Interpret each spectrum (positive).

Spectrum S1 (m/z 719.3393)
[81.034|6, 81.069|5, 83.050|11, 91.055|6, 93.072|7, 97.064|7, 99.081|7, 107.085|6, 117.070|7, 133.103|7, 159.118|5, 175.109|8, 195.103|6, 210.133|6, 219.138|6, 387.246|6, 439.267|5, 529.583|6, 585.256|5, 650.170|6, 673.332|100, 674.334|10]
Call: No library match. No confident formula. Neutral losses: CH2O2 to 673.332. Retention time: 9.7 min.

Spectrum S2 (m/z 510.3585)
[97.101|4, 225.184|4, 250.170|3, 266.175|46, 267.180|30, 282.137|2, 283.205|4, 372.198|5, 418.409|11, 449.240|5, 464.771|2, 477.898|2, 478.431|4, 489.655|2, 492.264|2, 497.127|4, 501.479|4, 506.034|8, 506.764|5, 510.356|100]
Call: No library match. Candidate ion formulas, none certain: C25H53NO7P+ 0.23. Retention time: 13.2 min.

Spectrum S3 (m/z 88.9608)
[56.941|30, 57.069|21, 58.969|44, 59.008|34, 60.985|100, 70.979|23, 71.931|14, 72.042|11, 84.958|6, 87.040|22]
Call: Likely inorganic or metal-containing ion. Retention time: 10.3 min.

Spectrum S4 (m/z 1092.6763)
[87.045|26 "C4H7O2+", 89.060|90 "C4H9O2+", 115.074|4, 117.091|8 "C6H13O2+", 131.072|7 "C6H11O3+", 133.087|100 "C6H13O3+", 134.088|4, 175.096|8 "C8H15O4+", 177.113|38 "C8H17O4+", 201.113|5 "C10H17O4+", 221.141|6, 265.161|8, 288.176|3, 309.189|4 "C14H29O7+", 397.243|4, 441.269|5 "C20H41O10+", 485.298|3, 1075.643|8 "C48H99O25+ (NH3 lost)", 1092.675|20 "precursor"]
Call: Tentatively OCCOCCOCCOCCOCCOCCOCCOCCOCCOCCOCCOCCOCCOCCOCCOCCOCCOCCOCCOCCOCCOCCOCCOCCO (C48H98O25, [M+NH4]+). Retention time: 11.3 min.
Structure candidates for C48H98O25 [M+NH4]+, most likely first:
- OCCOCCOCCOCCOCCOCCOCCOCCOCCOCCOCCOCCOCCOCCOCCOCCOCCOCCOCCOCCOCCOCCOCCOCCO, p=0.68
- none of these, p=0.32

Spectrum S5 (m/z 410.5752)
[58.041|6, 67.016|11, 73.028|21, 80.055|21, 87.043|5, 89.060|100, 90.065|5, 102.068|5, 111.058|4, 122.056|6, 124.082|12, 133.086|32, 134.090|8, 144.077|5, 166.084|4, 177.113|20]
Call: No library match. No confident formula. Retention time: 11.6 min.

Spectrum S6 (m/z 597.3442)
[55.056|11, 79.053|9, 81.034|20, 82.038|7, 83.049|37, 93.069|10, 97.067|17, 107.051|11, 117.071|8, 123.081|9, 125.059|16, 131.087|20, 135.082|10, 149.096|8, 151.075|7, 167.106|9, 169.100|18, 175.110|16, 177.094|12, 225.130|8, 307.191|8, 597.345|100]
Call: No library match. No confident formula. Retention time: 10.7 min.

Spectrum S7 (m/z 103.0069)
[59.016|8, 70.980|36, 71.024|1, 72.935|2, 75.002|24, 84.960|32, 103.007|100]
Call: Likely inorganic or metal-containing ion. Retention time: 10.7 min.

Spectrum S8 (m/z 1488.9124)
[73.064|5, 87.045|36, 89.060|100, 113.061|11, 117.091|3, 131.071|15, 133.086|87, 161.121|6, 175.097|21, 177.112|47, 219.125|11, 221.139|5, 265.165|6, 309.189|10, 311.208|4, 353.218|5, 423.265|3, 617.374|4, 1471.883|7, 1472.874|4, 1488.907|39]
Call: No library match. No confident formula. Retention time: 12.1 min.

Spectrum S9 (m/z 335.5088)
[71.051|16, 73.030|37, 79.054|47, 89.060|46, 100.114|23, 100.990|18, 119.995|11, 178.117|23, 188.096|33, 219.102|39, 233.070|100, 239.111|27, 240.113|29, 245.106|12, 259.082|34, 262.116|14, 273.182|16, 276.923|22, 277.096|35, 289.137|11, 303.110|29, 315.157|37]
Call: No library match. No confident formula. Retention time: 11.0 min.

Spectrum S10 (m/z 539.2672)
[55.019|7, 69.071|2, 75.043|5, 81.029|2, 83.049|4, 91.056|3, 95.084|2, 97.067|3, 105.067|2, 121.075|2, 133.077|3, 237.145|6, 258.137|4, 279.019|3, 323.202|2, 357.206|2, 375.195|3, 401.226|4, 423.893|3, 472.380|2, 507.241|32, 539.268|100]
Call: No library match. No confident formula. Neutral losses: CH4O to 507.241. Retention time: 9.3 min.

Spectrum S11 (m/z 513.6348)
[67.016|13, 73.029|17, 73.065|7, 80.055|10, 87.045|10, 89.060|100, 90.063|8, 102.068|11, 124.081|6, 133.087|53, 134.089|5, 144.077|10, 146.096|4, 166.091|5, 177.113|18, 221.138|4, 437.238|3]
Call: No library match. No confident formula. Retention time: 12.2 min.

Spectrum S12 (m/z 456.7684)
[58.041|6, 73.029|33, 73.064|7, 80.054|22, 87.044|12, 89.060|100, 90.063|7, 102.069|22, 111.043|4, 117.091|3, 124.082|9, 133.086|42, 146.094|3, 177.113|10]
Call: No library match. No confident formula. Retention time: 12.6 min.

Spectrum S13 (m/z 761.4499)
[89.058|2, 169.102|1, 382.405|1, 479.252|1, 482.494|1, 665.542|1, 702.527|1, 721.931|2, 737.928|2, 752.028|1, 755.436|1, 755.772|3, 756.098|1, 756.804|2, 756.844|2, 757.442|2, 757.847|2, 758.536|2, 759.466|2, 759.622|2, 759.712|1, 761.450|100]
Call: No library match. No confident formula. Retention time: 13.1 min.

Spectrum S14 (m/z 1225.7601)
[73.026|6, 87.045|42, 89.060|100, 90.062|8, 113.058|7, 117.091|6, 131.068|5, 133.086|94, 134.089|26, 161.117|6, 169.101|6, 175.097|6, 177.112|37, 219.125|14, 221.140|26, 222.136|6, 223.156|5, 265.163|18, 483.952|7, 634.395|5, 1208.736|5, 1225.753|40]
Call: Best ion formula, uncertain: C54H114NO28+. The selected precursor is its M+1 isotope peak. Retention time: 11.7 min.

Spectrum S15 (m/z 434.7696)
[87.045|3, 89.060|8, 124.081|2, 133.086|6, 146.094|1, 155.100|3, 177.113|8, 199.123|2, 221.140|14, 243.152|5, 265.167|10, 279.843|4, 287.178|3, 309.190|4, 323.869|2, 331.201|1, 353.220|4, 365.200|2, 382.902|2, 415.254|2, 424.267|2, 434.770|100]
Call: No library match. No confident formula. Retention time: 12.6 min.

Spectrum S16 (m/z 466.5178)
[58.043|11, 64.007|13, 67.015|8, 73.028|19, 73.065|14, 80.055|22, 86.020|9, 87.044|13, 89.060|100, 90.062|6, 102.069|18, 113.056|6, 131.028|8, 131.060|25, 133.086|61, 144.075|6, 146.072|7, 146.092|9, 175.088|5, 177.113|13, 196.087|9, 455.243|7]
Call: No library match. No confident formula. Retention time: 12.6 min.

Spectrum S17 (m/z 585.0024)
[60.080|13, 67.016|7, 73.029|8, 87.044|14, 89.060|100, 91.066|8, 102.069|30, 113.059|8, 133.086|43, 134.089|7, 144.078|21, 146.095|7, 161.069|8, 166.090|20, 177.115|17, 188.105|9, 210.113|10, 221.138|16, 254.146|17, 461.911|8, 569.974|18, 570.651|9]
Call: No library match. No confident formula. Retention time: 12.5 min.

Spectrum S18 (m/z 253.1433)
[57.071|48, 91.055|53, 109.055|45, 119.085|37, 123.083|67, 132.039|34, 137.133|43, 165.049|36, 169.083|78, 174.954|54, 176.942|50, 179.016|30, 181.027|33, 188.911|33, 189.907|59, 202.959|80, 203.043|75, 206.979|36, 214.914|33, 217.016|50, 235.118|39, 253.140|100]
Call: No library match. No confident formula. Retention time: 13.6 min.

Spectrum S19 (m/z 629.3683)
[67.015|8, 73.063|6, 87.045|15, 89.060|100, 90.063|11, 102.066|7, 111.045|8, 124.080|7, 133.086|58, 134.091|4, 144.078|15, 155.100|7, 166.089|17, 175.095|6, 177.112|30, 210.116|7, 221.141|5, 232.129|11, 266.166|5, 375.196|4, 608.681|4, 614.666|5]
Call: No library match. No confident formula. Retention time: 12.7 min.

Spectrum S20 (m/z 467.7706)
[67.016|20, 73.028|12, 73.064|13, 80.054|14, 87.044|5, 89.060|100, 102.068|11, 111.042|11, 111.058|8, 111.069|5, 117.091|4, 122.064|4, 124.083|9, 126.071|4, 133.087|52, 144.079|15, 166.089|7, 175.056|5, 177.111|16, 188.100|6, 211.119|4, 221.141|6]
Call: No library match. No confident formula. Retention time: 12.6 min.

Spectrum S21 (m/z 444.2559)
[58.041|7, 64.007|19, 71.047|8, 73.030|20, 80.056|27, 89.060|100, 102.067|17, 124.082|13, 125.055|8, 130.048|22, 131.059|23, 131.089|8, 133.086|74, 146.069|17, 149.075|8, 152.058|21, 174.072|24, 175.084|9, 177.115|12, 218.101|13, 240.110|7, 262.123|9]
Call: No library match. No confident formula. Retention time: 12.6 min.

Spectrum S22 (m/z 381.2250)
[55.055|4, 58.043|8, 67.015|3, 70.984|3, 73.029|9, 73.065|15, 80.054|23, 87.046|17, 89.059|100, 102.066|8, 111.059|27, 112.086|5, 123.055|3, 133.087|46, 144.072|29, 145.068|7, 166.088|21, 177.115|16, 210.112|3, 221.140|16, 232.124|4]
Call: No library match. No confident formula. Retention time: 11.4 min.

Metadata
Sample origin: Mus musculus
Mass spectrometer: 6545 Q-TOF LC/MS
Run details: health: ARDS (acute respiratory distress syndrome); latitude and longitude as deposited: 40.00 N, 83.02 W; material: bronchoalveolar lavage fluid; extract: chloroform-methanol-water (1:3:1); treatment: LPS, no vesicle treatment
Dataset: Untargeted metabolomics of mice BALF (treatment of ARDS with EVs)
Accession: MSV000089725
